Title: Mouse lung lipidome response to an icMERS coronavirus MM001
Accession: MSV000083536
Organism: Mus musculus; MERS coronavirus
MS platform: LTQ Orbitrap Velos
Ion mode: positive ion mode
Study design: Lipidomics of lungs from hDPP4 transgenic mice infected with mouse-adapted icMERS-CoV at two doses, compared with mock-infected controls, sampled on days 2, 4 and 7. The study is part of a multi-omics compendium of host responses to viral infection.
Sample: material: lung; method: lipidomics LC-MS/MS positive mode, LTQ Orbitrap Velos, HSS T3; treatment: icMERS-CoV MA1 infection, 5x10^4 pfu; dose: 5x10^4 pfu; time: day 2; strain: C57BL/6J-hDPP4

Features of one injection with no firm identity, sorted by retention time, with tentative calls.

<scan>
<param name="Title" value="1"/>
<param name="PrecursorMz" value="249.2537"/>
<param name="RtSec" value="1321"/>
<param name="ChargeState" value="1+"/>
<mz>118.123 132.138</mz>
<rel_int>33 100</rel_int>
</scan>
Low-mass fragments fit 132.138 C7H18NO+, 118.123 C6H16NO+. Formula: undetermined. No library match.

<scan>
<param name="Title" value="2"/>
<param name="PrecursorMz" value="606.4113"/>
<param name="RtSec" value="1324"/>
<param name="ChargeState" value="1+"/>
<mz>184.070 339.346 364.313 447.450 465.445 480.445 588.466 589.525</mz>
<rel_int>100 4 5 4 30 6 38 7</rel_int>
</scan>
Ion formula probably C31H61NO8P+.

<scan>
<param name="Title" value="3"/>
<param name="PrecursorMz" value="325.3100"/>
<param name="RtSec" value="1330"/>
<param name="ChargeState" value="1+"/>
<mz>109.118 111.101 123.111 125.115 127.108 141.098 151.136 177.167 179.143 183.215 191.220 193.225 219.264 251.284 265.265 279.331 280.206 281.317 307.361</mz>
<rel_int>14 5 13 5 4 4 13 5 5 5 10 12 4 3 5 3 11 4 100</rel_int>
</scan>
Composition C21H41O2+; not identified further. This scan alone may not settle the call. Some main peaks are unassigned, so the spectrum may be mixed.

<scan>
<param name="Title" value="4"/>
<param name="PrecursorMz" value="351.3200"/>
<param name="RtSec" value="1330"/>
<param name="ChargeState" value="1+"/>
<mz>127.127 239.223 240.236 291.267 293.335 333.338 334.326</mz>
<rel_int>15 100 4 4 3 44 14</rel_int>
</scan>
C19H39N6+; most likely C19H38N6 as [M+H]+. No structure assigned. This scan alone may not settle the call. (p = 0.74).
Assigned peaks: m/z 239.223 C13H27N4+
Candidates for C19H38N6 [M+H]+, with the chance of each: CC(C)(C)CC(C)(C)Nc1nc(N)nc(NC(C)(C)CC(C)(C)C)n1 (in silico) 0.13 | none of these 0.87

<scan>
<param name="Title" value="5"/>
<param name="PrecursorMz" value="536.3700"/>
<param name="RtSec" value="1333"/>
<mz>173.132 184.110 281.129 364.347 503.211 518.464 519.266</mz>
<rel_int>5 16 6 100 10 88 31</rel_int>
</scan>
Composition C27H55NO7P+; not identified further. This scan alone may not settle the call. Some main peaks are unassigned, so the spectrum may be mixed.

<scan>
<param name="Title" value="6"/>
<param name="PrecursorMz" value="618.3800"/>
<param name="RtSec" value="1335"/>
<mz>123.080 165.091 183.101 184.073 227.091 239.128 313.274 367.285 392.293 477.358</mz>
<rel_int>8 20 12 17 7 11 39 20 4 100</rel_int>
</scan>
Tentative formulas, best first: C38H52NO6+, score 0.10. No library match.

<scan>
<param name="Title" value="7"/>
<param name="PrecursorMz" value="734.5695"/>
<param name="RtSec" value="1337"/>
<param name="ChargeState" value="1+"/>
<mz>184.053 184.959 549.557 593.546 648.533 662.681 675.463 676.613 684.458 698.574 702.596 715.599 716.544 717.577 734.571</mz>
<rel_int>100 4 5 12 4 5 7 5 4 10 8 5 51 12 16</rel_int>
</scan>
Tentatively the lipid PE 35:0 (C40H80NO8P, [M+H]+). (p = 0.58)

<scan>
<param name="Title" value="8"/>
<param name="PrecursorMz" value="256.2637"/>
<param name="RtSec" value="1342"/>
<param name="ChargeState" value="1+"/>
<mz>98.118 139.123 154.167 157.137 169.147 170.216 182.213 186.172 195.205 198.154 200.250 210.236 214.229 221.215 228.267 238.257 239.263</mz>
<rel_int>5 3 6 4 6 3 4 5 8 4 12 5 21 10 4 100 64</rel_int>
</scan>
Ion formula probably C16H34NO+.

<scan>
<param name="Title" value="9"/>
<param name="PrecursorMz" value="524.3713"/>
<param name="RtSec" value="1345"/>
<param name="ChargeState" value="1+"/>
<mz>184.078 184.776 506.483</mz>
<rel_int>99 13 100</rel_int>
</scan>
Composition C26H55NO7P+; not identified further. Some main peaks are unassigned, so the spectrum may be mixed.

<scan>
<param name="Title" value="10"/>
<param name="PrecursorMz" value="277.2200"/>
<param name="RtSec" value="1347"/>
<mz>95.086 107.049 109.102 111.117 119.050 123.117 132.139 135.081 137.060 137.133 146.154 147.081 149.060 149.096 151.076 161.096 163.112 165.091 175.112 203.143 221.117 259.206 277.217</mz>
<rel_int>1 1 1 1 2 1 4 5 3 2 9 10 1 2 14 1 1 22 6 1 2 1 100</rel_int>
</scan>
Formula: undetermined. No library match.

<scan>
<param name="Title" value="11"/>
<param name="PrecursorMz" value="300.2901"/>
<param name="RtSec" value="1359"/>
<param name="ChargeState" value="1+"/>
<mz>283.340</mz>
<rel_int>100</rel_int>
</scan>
Composition C18H38NO2+; not identified further. Some main peaks are unassigned, so the spectrum may be mixed.

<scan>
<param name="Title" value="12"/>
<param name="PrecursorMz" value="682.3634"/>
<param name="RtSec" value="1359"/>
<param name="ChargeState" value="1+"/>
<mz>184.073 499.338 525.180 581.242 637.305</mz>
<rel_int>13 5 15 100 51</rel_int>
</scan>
Precursor loses C2H7N to 637.305. Tentative formulas, best first: C31H56NO15+, score 0.26. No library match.

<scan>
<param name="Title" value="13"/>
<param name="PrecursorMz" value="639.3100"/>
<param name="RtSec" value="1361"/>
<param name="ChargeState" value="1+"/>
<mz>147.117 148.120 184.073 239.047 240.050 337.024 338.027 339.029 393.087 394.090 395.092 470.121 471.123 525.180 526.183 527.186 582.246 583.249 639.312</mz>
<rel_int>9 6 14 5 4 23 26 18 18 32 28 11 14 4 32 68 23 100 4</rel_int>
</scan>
Precursor loses C4H8 to 583.249. Low-mass fragments fit 147.117 C11H15+. Formula: undetermined. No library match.

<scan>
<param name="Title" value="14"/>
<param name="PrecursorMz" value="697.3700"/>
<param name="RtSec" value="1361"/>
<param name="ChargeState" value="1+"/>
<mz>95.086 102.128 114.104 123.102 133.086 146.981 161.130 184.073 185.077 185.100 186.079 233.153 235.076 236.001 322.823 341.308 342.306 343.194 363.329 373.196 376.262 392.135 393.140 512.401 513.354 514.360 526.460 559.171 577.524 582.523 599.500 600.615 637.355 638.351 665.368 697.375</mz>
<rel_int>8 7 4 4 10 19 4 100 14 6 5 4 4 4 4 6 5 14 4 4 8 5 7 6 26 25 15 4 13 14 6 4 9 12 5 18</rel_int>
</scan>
Low-mass fragments fit 102.128 C6H16N+, 95.086 C7H11+. Formula: undetermined. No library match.

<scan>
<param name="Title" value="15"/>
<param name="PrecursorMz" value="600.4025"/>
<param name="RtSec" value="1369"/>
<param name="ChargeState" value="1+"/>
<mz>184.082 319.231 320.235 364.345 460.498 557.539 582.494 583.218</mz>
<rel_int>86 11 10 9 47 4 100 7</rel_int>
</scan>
Ion formula probably C32H59NO7P+. Another ion of the same compound would help confirm this. Some main peaks are unassigned, so the spectrum may be mixed.

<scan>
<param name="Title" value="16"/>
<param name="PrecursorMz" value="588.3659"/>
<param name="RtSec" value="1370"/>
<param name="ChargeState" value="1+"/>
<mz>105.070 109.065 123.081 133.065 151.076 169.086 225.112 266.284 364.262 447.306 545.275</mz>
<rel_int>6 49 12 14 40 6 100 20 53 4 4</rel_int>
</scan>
Low-mass fragments fit 105.070 C8H9+. Tentative formulas, best first: C30H55NO8P+, score 0.23. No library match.
